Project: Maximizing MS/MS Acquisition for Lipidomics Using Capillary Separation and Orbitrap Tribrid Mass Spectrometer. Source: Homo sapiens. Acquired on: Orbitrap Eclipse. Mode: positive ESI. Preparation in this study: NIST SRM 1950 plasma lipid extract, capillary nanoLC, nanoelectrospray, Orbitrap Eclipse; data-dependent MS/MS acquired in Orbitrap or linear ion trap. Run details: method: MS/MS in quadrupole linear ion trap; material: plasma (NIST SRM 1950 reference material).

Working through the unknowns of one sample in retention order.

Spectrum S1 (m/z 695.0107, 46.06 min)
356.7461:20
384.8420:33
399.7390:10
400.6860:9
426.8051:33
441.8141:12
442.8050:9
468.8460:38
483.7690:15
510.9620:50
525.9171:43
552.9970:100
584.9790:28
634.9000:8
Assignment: Reads as inorganic or metal-containing ion.

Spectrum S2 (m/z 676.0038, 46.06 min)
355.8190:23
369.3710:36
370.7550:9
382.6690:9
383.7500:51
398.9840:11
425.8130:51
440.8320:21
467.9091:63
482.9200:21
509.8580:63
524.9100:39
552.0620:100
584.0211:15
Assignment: Reads as inorganic or metal-containing ion.

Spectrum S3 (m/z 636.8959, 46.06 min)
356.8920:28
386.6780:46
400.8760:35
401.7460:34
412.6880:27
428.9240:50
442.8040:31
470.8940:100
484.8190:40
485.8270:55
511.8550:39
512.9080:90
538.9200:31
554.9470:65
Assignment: Reads as inorganic or metal-containing ion.

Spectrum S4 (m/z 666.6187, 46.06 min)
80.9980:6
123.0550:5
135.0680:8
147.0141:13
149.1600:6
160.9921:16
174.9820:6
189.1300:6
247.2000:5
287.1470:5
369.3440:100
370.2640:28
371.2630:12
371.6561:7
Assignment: Tentative composition C45H80NO2+. Much of the strong signal is not assigned to this ion.

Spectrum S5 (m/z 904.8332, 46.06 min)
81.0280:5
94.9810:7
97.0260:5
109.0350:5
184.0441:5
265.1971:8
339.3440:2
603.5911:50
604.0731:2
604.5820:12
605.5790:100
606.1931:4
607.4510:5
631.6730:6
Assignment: Tentative composition C57H110NO6+.

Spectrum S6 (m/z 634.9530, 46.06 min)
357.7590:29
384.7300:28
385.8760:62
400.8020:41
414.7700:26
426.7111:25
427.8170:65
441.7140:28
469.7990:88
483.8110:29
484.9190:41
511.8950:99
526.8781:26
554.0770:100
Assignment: Reads as inorganic or metal-containing ion.

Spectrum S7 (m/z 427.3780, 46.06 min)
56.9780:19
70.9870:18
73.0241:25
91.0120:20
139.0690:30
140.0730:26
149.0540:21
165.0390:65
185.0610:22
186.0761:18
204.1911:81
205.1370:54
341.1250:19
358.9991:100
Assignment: Composition C26H51O4+; not identified further. This scan alone may not settle the call. Much of the strong signal is not assigned to this ion.

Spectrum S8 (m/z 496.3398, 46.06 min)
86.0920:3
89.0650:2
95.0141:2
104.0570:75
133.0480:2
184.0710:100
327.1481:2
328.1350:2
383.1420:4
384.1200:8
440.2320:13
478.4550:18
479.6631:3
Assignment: Tentative composition C24H51NO7P+.

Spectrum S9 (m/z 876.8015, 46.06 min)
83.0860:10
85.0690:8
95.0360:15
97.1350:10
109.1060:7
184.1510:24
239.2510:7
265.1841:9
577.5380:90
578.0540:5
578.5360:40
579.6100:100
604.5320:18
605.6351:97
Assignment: Tentative composition C55H106NO6+.

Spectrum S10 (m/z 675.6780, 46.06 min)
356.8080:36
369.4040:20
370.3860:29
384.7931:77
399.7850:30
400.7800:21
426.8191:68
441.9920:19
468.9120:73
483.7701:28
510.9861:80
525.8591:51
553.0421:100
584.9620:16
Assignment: Reads as inorganic or metal-containing ion.

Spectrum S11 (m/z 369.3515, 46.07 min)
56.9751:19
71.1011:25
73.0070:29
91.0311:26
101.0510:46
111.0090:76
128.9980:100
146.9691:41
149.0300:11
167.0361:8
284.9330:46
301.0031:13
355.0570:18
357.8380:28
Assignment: Tentative composition C27H45+. Possibly formed in the source. Much of the strong signal is not assigned to this ion.

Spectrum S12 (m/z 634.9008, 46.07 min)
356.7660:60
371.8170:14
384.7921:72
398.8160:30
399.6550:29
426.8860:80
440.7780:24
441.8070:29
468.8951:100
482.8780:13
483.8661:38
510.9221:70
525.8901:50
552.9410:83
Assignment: Reads as inorganic or metal-containing ion.

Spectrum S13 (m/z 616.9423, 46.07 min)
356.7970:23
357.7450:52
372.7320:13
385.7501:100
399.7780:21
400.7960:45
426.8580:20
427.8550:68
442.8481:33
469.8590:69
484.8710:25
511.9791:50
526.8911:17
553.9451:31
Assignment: Reads as inorganic or metal-containing ion.

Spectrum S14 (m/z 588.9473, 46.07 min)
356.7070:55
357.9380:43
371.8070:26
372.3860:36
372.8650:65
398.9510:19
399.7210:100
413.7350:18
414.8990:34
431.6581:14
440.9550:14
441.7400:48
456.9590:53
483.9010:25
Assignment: Reads as inorganic or metal-containing ion.

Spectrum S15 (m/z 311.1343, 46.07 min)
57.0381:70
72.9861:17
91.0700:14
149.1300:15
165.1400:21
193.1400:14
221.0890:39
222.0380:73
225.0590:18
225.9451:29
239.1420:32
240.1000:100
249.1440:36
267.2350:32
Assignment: Reads as siloxane background ion. This scan alone may not settle the call.

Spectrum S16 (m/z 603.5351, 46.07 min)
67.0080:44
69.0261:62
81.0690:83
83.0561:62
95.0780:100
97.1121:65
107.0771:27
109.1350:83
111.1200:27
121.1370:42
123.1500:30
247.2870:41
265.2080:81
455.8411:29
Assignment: Tentative composition C39H71O4+.

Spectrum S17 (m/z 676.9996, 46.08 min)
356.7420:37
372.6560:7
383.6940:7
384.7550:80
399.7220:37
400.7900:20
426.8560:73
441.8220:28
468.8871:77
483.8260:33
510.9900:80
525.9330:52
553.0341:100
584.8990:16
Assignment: Reads as inorganic or metal-containing ion.

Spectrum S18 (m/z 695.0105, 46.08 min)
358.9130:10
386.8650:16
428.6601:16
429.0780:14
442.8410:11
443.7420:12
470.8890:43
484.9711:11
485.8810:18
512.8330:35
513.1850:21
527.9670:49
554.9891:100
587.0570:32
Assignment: Reads as inorganic or metal-containing ion.

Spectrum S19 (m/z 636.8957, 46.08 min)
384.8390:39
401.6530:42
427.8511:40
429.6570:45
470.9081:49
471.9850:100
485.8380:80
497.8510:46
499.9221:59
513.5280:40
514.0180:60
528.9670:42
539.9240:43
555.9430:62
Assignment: Reads as inorganic or metal-containing ion.

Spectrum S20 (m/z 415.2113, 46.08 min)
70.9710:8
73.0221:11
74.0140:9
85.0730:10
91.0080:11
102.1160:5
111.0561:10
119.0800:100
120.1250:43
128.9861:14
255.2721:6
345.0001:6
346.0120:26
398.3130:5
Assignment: Tentative composition C24H31O6+. This scan alone may not settle the call. Much of the strong signal is not assigned to this ion.

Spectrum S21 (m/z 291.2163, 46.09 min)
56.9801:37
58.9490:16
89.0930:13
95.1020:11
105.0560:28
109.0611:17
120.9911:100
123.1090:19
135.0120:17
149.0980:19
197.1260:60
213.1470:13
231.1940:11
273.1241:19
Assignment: Tentative composition C15H31O5+.

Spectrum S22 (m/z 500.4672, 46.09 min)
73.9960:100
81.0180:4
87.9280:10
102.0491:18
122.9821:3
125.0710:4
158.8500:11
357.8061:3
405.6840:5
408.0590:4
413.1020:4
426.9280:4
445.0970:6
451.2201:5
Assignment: Tentative composition C30H62NO4+. This scan alone may not settle the call. Much of the strong signal is not assigned to this ion.

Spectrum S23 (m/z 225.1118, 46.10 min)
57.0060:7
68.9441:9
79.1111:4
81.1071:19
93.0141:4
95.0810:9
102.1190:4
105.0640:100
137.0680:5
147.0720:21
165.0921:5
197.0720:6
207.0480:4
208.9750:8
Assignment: Composition C12H17O4+; not identified further. This scan alone may not settle the call.

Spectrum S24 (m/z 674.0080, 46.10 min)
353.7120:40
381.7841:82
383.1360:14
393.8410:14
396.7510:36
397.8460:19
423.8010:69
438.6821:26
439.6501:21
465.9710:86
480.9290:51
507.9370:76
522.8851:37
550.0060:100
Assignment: Reads as inorganic or metal-containing ion.

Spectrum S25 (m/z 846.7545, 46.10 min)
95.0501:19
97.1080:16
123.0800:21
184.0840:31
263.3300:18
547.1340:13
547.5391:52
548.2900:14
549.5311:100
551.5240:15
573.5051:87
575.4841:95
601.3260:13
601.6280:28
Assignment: Tentative composition C53H100NO6+.

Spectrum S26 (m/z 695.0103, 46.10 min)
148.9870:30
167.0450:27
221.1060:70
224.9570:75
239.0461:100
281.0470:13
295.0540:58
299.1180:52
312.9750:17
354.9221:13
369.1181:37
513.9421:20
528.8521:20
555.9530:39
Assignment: Reads as inorganic or metal-containing ion. This scan alone may not settle the call.

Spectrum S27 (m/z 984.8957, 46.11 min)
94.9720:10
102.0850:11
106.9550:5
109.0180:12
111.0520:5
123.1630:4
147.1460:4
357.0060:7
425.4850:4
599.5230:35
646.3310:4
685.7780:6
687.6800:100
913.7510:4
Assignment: Tentative composition C63H118NO6+.

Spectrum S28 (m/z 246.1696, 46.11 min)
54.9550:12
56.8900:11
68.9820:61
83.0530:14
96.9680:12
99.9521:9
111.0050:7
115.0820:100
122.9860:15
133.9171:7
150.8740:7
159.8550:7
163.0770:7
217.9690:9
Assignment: Tentative composition C12H24NO4+. Much of the strong signal is not assigned to this ion.

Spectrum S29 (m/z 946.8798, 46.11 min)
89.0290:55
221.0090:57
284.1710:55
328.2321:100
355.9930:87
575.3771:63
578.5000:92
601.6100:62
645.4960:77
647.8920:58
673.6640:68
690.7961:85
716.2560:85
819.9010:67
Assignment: Tentative composition C60H116NO6+. Much of the strong signal is not assigned to this ion.
